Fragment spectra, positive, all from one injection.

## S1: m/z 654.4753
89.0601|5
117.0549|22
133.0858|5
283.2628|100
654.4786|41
Fragments with one fitting formula: 117.0549 C5H9O3+, 89.0601 C4H9O2+. RT = 512 s

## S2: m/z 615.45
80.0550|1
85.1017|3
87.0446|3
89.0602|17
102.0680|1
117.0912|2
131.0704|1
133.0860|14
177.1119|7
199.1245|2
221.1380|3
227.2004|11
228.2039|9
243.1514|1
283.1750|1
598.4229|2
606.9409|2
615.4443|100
Fragments with one fitting formula: 131.0704 C6H11O3+, 117.0912 C6H13O2+, 89.0602 C4H9O2+, 87.0446 C4H7O2+, 85.1017 C6H13+. Possible markers: 89.0602 (polyethylene glycol unit). RT = 532 s

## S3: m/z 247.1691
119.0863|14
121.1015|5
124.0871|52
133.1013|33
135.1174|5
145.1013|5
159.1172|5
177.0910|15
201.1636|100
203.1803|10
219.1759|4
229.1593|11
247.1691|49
The ion at 124.0871 would be the monomer if this is a proton-bound dimer. Fragments with one fitting formula: 159.1172 C12H15+, 135.1174 C10H15+, 119.0863 C9H11+. RT = 477 s

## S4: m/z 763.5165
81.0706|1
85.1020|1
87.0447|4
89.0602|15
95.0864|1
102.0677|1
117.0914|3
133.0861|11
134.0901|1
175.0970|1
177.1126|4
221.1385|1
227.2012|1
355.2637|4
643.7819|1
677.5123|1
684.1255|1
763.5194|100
Fragments with one fitting formula: 117.0914 C6H13O2+, 89.0602 C4H9O2+, 87.0447 C4H7O2+, 85.1020 C6H13+, 81.0706 C6H9+. Possible markers: 89.0602 (polyethylene glycol unit). RT = 514 s

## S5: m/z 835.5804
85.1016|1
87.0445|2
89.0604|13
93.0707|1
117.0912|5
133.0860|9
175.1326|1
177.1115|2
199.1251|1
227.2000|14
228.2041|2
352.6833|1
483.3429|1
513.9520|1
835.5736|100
Fragments with one fitting formula: 117.0912 C6H13O2+, 93.0707 C7H9+, 89.0604 C4H9O2+, 87.0445 C4H7O2+, 85.1016 C6H13+. Possible markers: 89.0604 (polyethylene glycol unit). RT = 535 s

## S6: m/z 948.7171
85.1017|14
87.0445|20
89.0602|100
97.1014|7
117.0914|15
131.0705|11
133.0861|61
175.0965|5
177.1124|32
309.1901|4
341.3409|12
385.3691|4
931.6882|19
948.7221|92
Fragments with one fitting formula: 131.0705 C6H11O3+, 117.0914 C6H13O2+, 97.1014 C7H13+, 89.0602 C4H9O2+, 87.0445 C4H7O2+, 85.1017 C6H13+. Possible markers: 89.0602 (polyethylene glycol unit). RT = 542 s

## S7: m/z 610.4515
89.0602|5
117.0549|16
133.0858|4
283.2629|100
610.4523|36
Fragments with one fitting formula: 117.0549 C5H9O3+, 89.0602 C4H9O2+. RT = 515 s

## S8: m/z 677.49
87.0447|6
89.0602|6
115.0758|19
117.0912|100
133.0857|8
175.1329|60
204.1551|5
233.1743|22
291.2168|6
Fragments with one fitting formula: 117.0912 C6H13O2+, 115.0758 C6H11O2+, 89.0602 C4H9O2+, 87.0447 C4H7O2+. RT = 524 s

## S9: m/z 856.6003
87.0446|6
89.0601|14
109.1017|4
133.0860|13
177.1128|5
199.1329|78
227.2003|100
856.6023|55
Fragments with one fitting formula: 89.0601 C4H9O2+, 87.0446 C4H7O2+. RT = 480 s

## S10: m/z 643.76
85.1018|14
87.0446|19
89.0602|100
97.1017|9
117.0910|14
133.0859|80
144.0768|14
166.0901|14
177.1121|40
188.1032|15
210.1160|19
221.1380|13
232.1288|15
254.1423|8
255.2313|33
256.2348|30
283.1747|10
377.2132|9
Fragments with one fitting formula: 144.0768 C5H10N3O2+, 117.0910 C6H13O2+, 97.1017 C7H13+, 89.0602 C4H9O2+, 87.0446 C4H7O2+, 85.1018 C6H13+. Possible markers: 89.0602 (polyethylene glycol unit). RT = 483 s

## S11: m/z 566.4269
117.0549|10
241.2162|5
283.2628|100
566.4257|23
Fragments with one fitting formula: 117.0549 C5H9O3+. RT = 515 s

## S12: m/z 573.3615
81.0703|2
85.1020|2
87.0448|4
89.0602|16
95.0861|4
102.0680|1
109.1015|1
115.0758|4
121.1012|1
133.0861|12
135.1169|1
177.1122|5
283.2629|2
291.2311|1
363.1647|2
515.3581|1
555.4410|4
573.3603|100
Fragments with one fitting formula: 135.1169 C10H15+, 121.1012 C9H13+, 115.0758 C6H11O2+, 109.1015 C8H13+, 95.0861 C7H11+, 89.0602 C4H9O2+, 87.0448 C4H7O2+, 85.1020 C6H13+, 81.0703 C6H9+. Possible markers: 89.0602 (polyethylene glycol unit). RT = 469 s

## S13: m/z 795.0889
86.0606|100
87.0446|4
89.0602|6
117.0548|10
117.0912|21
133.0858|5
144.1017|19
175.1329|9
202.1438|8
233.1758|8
Fragments with one fitting formula: 117.0912 C6H13O2+, 117.0548 C5H9O3+, 89.0602 C4H9O2+, 86.0606 C4H8NO+. RT = 534 s

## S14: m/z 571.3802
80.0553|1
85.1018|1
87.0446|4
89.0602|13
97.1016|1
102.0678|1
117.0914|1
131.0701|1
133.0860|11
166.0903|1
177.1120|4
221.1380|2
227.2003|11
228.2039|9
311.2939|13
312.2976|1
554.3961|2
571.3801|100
Fragments with one fitting formula: 97.1016 C7H13+, 89.0602 C4H9O2+, 87.0446 C4H7O2+. Possible markers: 89.0602 (polyethylene glycol unit). RT = 515 s

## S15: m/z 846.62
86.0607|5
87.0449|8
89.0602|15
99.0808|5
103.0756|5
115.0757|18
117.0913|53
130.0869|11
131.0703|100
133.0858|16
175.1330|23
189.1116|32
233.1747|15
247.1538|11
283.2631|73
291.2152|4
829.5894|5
Fragments with one fitting formula: 131.0703 C6H11O3+, 130.0869 C6H12NO2+, 117.0913 C6H13O2+, 115.0757 C6H11O2+, 89.0602 C4H9O2+, 87.0449 C4H7O2+, 86.0607 C4H8NO+. RT = 563 s

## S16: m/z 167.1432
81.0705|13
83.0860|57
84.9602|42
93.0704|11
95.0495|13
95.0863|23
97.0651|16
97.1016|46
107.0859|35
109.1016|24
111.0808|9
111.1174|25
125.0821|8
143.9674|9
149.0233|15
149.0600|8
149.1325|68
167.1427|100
Fragments with one fitting formula: 149.1325 C11H17+, 111.1174 C8H15+, 111.0808 C7H11O+, 109.1016 C8H13+, 107.0859 C8H11+, 97.1016 C7H13+, 97.0651 C6H9O+, 95.0863 C7H11+, 95.0495 C6H7O+, 93.0704 C7H9+, 83.0860 C6H11+, 81.0705 C6H9+. RT = 482 s

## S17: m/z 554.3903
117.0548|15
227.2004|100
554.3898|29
Fragments with one fitting formula: 117.0548 C5H9O3+. RT = 449 s

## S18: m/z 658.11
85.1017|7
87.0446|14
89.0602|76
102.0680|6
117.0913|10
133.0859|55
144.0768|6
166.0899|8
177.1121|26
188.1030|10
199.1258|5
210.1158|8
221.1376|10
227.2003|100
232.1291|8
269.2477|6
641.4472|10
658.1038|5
Fragments with one fitting formula: 144.0768 C5H10N3O2+, 117.0913 C6H13O2+, 89.0602 C4H9O2+, 87.0446 C4H7O2+, 85.1017 C6H13+. Possible markers: 89.0602 (polyethylene glycol unit). RT = 483 s

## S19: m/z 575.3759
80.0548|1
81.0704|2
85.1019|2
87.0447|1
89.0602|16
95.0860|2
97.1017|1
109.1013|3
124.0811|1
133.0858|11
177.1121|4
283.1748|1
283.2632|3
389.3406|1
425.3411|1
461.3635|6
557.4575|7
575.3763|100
Fragments with one fitting formula: 109.1013 C8H13+, 97.1017 C7H13+, 95.0860 C7H11+, 89.0602 C4H9O2+, 87.0447 C4H7O2+, 85.1019 C6H13+, 81.0704 C6H9+. Possible markers: 89.0602 (polyethylene glycol unit). RT = 482 s

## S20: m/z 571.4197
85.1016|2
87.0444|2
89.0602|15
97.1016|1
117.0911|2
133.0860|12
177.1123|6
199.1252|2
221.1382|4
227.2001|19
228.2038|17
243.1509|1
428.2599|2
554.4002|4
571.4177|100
Fragments with one fitting formula: 117.0911 C6H13O2+, 89.0602 C4H9O2+, 87.0444 C4H7O2+, 85.1016 C6H13+. Possible markers: 89.0602 (polyethylene glycol unit). RT = 533 s

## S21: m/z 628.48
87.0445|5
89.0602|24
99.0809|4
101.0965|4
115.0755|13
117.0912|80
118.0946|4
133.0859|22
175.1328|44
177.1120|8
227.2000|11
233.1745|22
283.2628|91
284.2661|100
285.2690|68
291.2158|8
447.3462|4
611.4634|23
Fragments with one fitting formula: 117.0912 C6H13O2+, 115.0755 C6H11O2+, 89.0602 C4H9O2+, 87.0445 C4H7O2+. Possible markers: 89.0602 (polyethylene glycol unit). RT = 502 s

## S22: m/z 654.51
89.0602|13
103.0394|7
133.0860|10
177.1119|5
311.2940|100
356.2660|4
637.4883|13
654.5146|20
Fragments with one fitting formula: 103.0394 C4H7O3+, 89.0602 C4H9O2+. RT = 538 s

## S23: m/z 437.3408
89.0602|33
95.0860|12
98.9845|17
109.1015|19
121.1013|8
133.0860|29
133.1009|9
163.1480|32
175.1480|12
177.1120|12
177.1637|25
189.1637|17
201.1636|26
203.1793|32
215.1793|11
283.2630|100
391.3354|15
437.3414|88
Fragments with one fitting formula: 163.1480 C12H19+, 121.1013 C9H13+, 109.1015 C8H13+, 95.0860 C7H11+, 89.0602 C4H9O2+. Possible markers: 89.0602 (polyethylene glycol unit). RT = 493 s

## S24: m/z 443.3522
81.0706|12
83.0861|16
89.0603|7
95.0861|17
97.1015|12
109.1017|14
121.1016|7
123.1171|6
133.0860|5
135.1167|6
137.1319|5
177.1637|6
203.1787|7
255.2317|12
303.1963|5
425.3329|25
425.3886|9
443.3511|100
Fragments with one fitting formula: 137.1319 C10H17+, 135.1167 C10H15+, 123.1171 C9H15+, 121.1016 C9H13+, 109.1017 C8H13+, 97.1015 C7H13+, 95.0861 C7H11+, 89.0603 C4H9O2+, 83.0861 C6H11+, 81.0706 C6H9+. Possible markers: 89.0603 (polyethylene glycol unit). RT = 475 s

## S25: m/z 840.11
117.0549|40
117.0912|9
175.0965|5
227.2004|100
Fragments with one fitting formula: 117.0912 C6H13O2+, 117.0549 C5H9O3+. RT = 556 s

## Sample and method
Species: Homo sapiens
MS platform: Q Exactive
Sample metadata: material: feces; method: Q Exactive
Title: AMG SeedGrant
